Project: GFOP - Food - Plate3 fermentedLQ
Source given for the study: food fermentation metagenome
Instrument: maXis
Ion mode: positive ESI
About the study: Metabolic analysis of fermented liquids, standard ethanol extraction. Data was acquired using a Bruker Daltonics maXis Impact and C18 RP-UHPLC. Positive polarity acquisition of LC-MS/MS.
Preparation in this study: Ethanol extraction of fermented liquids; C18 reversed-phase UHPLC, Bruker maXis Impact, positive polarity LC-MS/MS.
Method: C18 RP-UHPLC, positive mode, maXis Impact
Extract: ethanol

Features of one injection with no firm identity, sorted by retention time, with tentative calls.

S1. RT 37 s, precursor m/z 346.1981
intense, > 30 %: 86.0973 [C5H12N+] / 185.1668 / 186.1125 [C9H16NO3+]. moderate, 5–30 %: 72.0819 [C4H10N+] / 87.1043 / 105.0387 / 106.0386 / 116.0714 [C5H10NO2+] / 120.0798 / 126.0558 [C6H8NO2+] / 134.0494 / 150.0901 / 152.1100 / 163.0725 [C5H11N2O4+] / 168.1019 [C9H14NO2+] / 171.0640 / 187.1211 / 201.1223 / 204.1268 / 213.1612 [C11H21N2O2+] / 233.1127 [C9H17N2O5+] / 293.1501 [C15H21N2O4+] / 295.1601 / 311.1585.
What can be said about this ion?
Tentatively Leu-Asp-Val, CC(C)CC(N)C(=O)NC(CC(=O)O)C(=O)NC(C(=O)O)C(C)C or a related isomer (C15H27N3O6, [M+H]+). Confidence 0.51.

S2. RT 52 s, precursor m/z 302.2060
intense, > 30 %: 86.0971 [C5H12N+] / 185.1649 [C10H21N2O+] / 217.1345 [C13H17N2O+] / 245.1279. moderate, 5–30 %: 72.0822 / 84.0793 / 87.1019 / 98.0613 / 102.0917 [C5H12NO+] / 120.0788 / 130.0672 / 130.9989 / 143.0020 / 147.0467 / 149.0154 / 150.0902 / 159.1133 [C7H15N2O2+] / 164.0410 / 168.0648 / 172.1151 / 175.0898 / 183.0984 / 186.1734 / 189.1240 [C8H17N2O3+] / 195.1121 / 200.1097 / 213.1252 / 214.0692.
Which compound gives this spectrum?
Ion formula probably C14H28N3O4+. Confidence 0.65.

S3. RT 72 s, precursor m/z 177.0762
intense, > 30 %: 85.0291 [C4H5O2+]. moderate, 5–30 %: 71.0143 / 86.0320 / 98.9764.
Which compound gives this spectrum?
C7H13O5+; most likely C7H12O5 as [M+H]+. No structure assigned. Confidence 0.75.

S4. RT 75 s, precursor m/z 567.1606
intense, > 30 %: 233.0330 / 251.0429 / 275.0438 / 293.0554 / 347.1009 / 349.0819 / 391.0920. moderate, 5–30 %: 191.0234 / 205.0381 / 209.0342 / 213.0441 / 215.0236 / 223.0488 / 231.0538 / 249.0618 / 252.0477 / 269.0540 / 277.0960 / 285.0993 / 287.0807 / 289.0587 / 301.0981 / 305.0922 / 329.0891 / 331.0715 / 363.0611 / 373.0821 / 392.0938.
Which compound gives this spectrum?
Tentative formulas, best first: C28H27N2O11+ (score 0.13, explains 97%). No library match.

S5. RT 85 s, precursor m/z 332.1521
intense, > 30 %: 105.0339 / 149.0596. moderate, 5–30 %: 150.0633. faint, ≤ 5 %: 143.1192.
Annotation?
Tentative formulas, best first: C15H26NO5S+ (score 0.10, explains 63%). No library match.

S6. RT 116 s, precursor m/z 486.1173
intense, > 30 %: 145.0605 [C5H9N2O3+] / 337.1052 [C15H17N2O7+]. moderate, 5–30 %: 70.0323 / 76.0417 / 130.0530 [C8H6N2+•] / 146.0625 / 147.0445 [C9H7O2+] / 149.0074 / 160.0036 / 163.0410 / 171.0982 / 181.0600 / 193.0289 / 194.0375 / 195.0138 [C5H7O8+] / 199.0705 / 211.0670 [C10H13NO2S+•] / 219.0118 [C11H7O3S+] / 221.0329 / 231.0383 / 236.0344 / 237.0219 [C11H9O4S+] / 264.0335 [C12H10NO4S+] / 265.0347 / 319.0622 / 338.1041 / 339.1111 / 411.0867 [C17H19N2O8S+].
What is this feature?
C19H24N3O10S+; most likely C19H23N3O10S as [M+H]+. No structure assigned. Likely class: Carboxylic acids and derivatives. Confidence 0.90.
Chance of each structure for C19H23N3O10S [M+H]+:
  NC(CCC(=O)NC(CSC(=Cc1ccc(O)c(O)c1)C(=O)O)C(=O)NCC(=O)O)C(=O)O: 30%
  NC(CCC(=O)NC(CSc1c(C=CC(=O)O)ccc(O)c1O)C(=O)NCC(=O)O)C(=O)O: 18%
  other: 52%

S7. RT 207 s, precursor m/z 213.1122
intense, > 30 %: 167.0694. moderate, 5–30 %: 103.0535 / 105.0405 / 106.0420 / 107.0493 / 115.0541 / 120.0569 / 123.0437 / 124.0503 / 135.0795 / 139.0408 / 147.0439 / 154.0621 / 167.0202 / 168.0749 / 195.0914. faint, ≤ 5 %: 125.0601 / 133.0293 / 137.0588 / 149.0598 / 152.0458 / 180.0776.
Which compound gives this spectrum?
Ion formula probably C11H17O4+. This spectrum alone may not be enough to confirm it.

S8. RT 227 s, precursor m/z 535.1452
intense, > 30 %: 331.0819 [C17H15O7+]. moderate, 5–30 %: 332.0850 / 369.0970 [C20H17O7+] / 370.1015. faint, ≤ 5 %: 371.1024.
What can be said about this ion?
Ion formula probably C25H27O13+. Confidence 0.88.

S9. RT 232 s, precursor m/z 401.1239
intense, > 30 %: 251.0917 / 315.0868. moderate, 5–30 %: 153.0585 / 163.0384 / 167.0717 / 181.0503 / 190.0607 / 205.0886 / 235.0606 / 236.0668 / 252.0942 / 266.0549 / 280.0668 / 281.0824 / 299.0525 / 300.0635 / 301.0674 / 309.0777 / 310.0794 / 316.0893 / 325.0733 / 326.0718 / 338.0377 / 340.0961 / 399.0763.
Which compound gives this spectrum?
No formula scored well. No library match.

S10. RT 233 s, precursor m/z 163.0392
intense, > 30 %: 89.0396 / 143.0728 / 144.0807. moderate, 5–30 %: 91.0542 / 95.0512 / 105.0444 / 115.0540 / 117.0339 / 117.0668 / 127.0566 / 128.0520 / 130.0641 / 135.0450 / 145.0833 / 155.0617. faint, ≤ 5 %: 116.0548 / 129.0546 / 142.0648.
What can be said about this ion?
Ion formula probably C9H7O3+. Some main peaks are unassigned, so the spectrum may be mixed.

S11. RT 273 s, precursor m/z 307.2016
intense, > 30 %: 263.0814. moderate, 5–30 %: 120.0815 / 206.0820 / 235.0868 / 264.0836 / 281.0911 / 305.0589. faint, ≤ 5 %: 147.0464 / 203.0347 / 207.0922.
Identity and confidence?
Ion formula C17H27N2O3+; adduct and structure open. This scan alone may not settle the call. Some main peaks are unassigned, so the spectrum may be mixed.

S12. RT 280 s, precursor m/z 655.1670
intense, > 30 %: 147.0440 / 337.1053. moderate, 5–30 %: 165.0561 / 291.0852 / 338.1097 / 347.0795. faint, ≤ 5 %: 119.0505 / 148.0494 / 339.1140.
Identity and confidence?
Tentative formulas, best first: C30H33ClN2NaO11+ (score 0.09, explains 100%). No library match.

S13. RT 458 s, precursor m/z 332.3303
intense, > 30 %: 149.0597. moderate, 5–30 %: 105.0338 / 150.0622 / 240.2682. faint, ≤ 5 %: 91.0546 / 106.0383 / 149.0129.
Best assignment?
Ion formula probably C23H42N+. Some main peaks are unassigned, so the spectrum may be mixed.
